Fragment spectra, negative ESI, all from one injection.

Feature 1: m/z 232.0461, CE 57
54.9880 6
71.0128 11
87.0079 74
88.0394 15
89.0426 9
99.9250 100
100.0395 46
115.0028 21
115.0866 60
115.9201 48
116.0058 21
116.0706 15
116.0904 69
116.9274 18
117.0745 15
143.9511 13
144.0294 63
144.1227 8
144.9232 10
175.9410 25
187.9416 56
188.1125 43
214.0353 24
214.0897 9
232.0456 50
The ion is C8H10NO7-. Some main peaks are unassigned, so the spectrum may be mixed. The spectrum may be mixed. RT 163 s.

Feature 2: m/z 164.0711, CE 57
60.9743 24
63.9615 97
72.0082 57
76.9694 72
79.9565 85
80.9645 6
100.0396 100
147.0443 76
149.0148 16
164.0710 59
Phenylalanine, NC(Cc1ccccc1)C(=O)O; C9H11NO2, [M-H]-. No standard was run. The spectrum may be mixed. RT 166 s.

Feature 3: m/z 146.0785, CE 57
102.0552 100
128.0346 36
Not annotated. The spectrum may be mixed. RT 169 s.

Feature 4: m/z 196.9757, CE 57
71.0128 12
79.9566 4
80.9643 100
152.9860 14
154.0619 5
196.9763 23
Likely inorganic or metal-containing ion. RT 170 s.

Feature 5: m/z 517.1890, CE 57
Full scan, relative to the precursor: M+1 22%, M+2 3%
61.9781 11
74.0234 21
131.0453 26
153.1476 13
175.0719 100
Tentative formulas, best first: C18H33N2O15- (score 0.21, explains 74%). RT 172 s.

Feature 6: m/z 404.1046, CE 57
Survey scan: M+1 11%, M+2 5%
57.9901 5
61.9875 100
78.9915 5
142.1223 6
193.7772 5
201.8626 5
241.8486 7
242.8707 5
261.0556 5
No annotation. RT 173 s.

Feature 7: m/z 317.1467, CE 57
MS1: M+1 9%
58.0289 11 C2H4NO-
74.0237 52 C2H4NO2-
75.0357 8
87.0556 22 C3H7N2O-
127.0505 42 C5H7N2O2-
158.0928 30 C6H12N3O2-
163.0416 9
198.0883 40
273.1199 100
317.1474 84 C12H21N4O6- precursor
Likely formula C12H22N4O6 ([M-H]-, ion C12H21N4O6-). RT 174 s.
Ranked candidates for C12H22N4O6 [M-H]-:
- Ala-Gln-Thr, CC(N)C(=O)NC(CCC(N)=O)C(=O)NC(C(=O)O)C(C)O 7%
- Gln-Ala-Thr, CC(NC(=O)C(N)CCC(N)=O)C(=O)NC(C(=O)O)C(C)O 3%
- other 90%

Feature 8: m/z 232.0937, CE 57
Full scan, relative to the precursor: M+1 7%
67.9237 2
73.0398 60 C2H5N2O-
99.0561 2
99.9251 4
101.0715 4 C4H9N2O-
114.0185 3 C4H4NO3-
115.9201 2
127.0502 17 C5H7N2O2-
128.0346 6 C5H6NO3-
140.0822 43 C6H10N3O- (loss of C2H4O4)
141.0662 3 C6H9N2O2- (loss of C2H5NO3)
145.0610 20 C5H9N2O3- (loss of C3H5NO2)
158.0928 17 C6H12N3O2- (loss of C2H2O3)
184.0721 25 C7H10N3O3- (loss of CH4O2)
202.0829 21 C7H12N3O4- (loss of CH2O)
214.0833 16 C8H12N3O4- (loss of H2O)
232.0939 100 C8H14N3O5- precursor
[M-H]- of C8H15N3O5; a weak lead is Ser-Gln, NC(=O)CCC(NC(=O)C(N)CO)C(=O)O or something close to it. RT 177 s.
Ranked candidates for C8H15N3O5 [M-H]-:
- Ser-Gln, NC(=O)CCC(NC(=O)C(N)CO)C(=O)O 70%
- other 30%

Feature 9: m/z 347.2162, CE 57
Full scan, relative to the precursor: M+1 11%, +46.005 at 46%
58.8198 7
76.3881 6
93.2773 5
104.4666 5
116.5472 6
116.8183 6
131.0819 98 C5H11N2O2-
156.0768 9 C6H10N3O2-
173.1038 100 C6H13N4O2-
The ion is C12H27N8O4-. Likely class: Carboxylic acids and derivatives. RT 177 s.

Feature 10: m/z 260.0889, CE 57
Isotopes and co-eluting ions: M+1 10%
70.0288 23 C3H4NO-
78.9583 15
84.0446 23 C4H6NO-
96.0083 41 C4H2NO2-
101.0713 32 C4H9N2O-
113.0350 76 C4H5N2O2-
114.0193 26 C4H4NO3-
127.0505 46 C5H7N2O2-
131.0457 43 C4H7N2O3-
145.0613 85 C5H9N2O3-
200.1578 13
242.0773 100 C9H12N3O5- (loss of H2O)
260.0896 55 C9H14N3O6- precursor
Likely formula C9H15N3O6 ([M-H]-, ion C9H14N3O6-). RT 179 s.
Ranked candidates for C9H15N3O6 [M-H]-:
- aspartylglutamine, NC(=O)CCC(NC(=O)C(N)CC(=O)O)C(=O)O 29%
- glu-asn, NC(=O)CC(NC(=O)C(N)CCC(=O)O)C(=O)O 13%
- other 58%

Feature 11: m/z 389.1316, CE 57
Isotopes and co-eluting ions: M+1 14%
84.0444 10 C4H6NO-
90.0652 12
96.0081 18 C4H2NO2-
102.0553 24 C4H8NO2-
113.0353 21 C4H5N2O2-
127.0506 13 C5H7N2O2-
128.0348 31 C5H6NO3-
146.0452 21 C5H8NO4-
169.0980 15 C8H13N2O2-
225.0524 13
242.0786 23
333.0324 10
344.1576 11
354.0946 50 C14H16N3O8- (loss of H2O + NH3)
371.1223 100
389.1323 32 C14H21N4O9- precursor
The ion is C14H21N4O9-. RT 179 s.

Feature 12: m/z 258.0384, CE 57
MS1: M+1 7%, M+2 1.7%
78.9581 100 O3P-
96.9689 4 H2O4P-
171.0058 62 C3H8O6P- (loss of C3H5NO2)
258.0385 19 C6H13NO8P- precursor
Tentatively glycero-3-phosphoserine, NC(COP(=O)(O)OCC(O)CO)C(=O)O (C6H14NO8P, [M-H]-). Likely class: Glycerophospholipids. RT 179 s.
Ranked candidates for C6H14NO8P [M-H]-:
- glycero-3-phosphoserine, NC(COP(=O)(O)OCC(O)CO)C(=O)O 64%
- NC(COP(=O)(O)OC(CO)CO)C(=O)O 5%
- other 31%

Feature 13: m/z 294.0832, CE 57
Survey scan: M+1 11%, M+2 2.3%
74.9255 5
88.0395 27 C3H6NO2-
94.9164 5
115.0029 8 C4H3O4-
132.0294 100 C4H6NO4-
139.0148 5
139.9980 6
188.9092 5
204.0507 24 C7H10NO6- (loss of C3H6O3)
294.0820 9 C10H16NO9- precursor
Tentatively O=C(O)CC(NCC(=O)C(O)C(O)C(O)CO)C(=O)O (C10H17NO9, [M-H]-). Likely class: Carboxylic acids and derivatives. RT 180 s.
Ranked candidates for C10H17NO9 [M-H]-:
- O=C(O)CC(NCC(=O)C(O)C(O)C(O)CO)C(=O)O 51%
- O=C(O)CC(NCC1(O)OC(CO)C(O)C1O)C(=O)O 4%
- other 45%

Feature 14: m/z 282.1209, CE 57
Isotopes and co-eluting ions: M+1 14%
93.0445 21 C5H5N2-
112.9921 19
127.0504 41 C5H7N2O2-
142.0623 16
194.8191 18
282.1207 100 C11H16N5O4- precursor
Likely formula C11H17N5O4 ([M-H]-, ion C11H16N5O4-). This scan alone may not settle the call. RT 180 s.
Ranked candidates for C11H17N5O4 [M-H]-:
- glutaminylhistidine, NC(=O)CCC(N)C(=O)NC(Cc1cnc[nH]1)C(=O)O 10%
- Histidylglutamine, NC(=O)CCC(NC(=O)C(N)Cc1c[nH]cn1)C(=O)O 4%
- other 86%

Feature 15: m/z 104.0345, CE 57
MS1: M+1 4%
63.5162 36
74.0238 100 C2H4NO2- (loss of CH2O)
Likely formula C3H7NO3 ([M-H]-, ion C3H6NO3-). This scan alone may not settle the call. RT 189 s.
Ranked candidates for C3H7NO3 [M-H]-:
- SERINE, NC(CO)C(=O)O 27%
- 2,3-dihydroxypropanamide, NC(=O)C(O)CO 11%
- other 62%

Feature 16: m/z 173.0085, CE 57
67.0183 9 C4H3O-
83.9025 8
85.0287 13 C4H5O2- (loss of C2O4)
111.0079 100 C5H3O3- (loss of CH2O3)
114.9890 10
131.0818 27
Likely formula C6H6O6 ([M-H]-, ion C6H5O6-). RT 190 s.
Ranked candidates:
- 4-hydroxy-2,6-dioxooxane-4-carboxylic acid, O=C1CC(O)(C(=O)O)CC(=O)O1 as [M-H]- (in silico) 6%
- 5-oxooxolane-2,3-dicarboxylic acid, O=C1CC(C(=O)O)C(C(=O)O)O1 as [M-H]- 6%
- 3-(carboxymethyl)-4-oxooxetane-2-carboxylic acid, O=C(O)CC1C(=O)OC1C(=O)O as [M-H]- 5%
- 3,4-dihydroxyhexa-2,4-dienedioic acid, O=C(O)C=C(O)C(O)=CC(=O)O as [M-H]- 4%
- Citric acid, O=C(O)CC(O)(CC(=O)O)C(=O)O as [M-H-H2O]- 4%
- other 75%

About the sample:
MS platform: Thermo Q Exactive HF hybrid Orbitrap
This injection: material: bacterial growth medium; run type: medium control; dose: 20 µM; medium: Brain Heart Infusion; sample source: bacterial growth media; chromatography: HILIC; ACQUITY UPLC BEH Amide (150 x 2.1mm,1.7um)
Dataset: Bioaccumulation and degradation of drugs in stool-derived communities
